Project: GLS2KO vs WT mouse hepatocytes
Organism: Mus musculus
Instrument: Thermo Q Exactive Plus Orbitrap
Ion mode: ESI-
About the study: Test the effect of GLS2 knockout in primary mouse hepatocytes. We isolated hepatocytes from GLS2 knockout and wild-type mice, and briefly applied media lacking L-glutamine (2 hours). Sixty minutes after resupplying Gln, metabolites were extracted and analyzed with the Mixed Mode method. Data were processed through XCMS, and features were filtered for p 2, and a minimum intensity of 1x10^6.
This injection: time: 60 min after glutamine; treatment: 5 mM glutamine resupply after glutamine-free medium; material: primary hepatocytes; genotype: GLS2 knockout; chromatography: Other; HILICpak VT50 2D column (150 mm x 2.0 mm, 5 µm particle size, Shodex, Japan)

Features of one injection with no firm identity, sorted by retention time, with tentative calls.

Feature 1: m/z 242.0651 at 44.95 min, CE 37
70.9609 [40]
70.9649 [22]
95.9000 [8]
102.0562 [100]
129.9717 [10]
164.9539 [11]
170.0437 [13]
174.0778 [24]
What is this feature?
Unassigned.

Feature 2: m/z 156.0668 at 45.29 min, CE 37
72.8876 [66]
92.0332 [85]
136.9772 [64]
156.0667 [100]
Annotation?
Best ion formula, uncertain: C7H10NO3-. Some main peaks are unassigned, so the spectrum may be mixed.

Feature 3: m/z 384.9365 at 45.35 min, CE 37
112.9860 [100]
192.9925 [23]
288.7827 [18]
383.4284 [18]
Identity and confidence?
Reads as inorganic or metal-containing ion.

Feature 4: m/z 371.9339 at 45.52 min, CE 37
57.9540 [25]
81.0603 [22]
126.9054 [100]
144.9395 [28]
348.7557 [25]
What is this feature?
Reads as inorganic or metal-containing ion.

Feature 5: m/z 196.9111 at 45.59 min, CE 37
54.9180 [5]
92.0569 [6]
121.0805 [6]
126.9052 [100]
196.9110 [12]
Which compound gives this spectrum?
Reads as inorganic or metal-containing ion.

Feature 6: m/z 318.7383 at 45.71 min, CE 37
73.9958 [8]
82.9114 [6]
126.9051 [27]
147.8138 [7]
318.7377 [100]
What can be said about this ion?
Reads as inorganic or metal-containing ion.

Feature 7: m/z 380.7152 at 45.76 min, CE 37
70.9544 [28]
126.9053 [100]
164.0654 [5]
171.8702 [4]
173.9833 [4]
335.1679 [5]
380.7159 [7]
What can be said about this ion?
Reads as inorganic or metal-containing ion.

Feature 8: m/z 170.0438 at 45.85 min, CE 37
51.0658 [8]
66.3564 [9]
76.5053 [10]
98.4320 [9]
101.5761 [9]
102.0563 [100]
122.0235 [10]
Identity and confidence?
Best ion formula, uncertain: C5H9NNaO4-. Another ion of the same compound would help confirm this.
Assigned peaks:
- 122.0235 C4H5NNaO2- (loss of CH4O2)
- 102.0563 C4H8NO2- (loss of CHNaO2)

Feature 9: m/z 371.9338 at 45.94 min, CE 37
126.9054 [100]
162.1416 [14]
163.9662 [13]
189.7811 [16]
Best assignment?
Reads as inorganic or metal-containing ion.

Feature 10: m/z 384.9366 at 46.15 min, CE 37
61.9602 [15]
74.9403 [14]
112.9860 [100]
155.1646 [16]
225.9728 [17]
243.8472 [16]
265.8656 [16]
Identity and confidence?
Reads as inorganic or metal-containing ion.

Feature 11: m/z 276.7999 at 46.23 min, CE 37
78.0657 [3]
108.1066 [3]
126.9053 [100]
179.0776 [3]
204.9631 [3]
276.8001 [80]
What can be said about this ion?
Reads as inorganic or metal-containing ion.

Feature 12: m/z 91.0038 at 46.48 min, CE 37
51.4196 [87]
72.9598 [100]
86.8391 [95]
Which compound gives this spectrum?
Best ion formula, uncertain: C2H3O4-. Another ion of the same compound would help confirm this. Some main peaks are unassigned, so the spectrum may be mixed.

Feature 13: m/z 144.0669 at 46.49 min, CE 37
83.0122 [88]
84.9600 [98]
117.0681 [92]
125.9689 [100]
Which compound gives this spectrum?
The ion is C6H10NO3-. Some main peaks are unassigned, so the spectrum may be mixed.

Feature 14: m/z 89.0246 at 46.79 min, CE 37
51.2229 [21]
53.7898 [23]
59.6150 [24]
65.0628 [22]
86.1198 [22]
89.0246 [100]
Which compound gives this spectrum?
The ion is C3H5O3-. This scan alone may not settle the call. Some main peaks are unassigned, so the spectrum may be mixed.

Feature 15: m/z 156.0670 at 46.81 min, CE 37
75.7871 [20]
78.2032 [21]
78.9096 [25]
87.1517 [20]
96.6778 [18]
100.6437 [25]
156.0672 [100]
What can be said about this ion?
The ion is C7H10NO3-. Another ion of the same compound would help confirm this. Some main peaks are unassigned, so the spectrum may be mixed.

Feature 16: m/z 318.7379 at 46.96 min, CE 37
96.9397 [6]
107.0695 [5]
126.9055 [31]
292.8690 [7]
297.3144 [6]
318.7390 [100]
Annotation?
Reads as inorganic or metal-containing ion.

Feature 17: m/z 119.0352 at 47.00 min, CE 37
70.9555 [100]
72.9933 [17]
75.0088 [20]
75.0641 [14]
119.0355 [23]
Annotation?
The ion is C4H7O4-. Some main peaks are unassigned, so the spectrum may be mixed.

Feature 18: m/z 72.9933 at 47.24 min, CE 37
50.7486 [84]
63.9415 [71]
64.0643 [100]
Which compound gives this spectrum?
Best ion formula, uncertain: C2HO3-. Another ion of the same compound would help confirm this. Some main peaks are unassigned, so the spectrum may be mixed.

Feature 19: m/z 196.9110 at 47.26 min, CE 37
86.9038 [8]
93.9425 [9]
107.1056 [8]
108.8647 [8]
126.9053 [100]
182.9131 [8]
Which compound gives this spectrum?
Reads as inorganic or metal-containing ion.
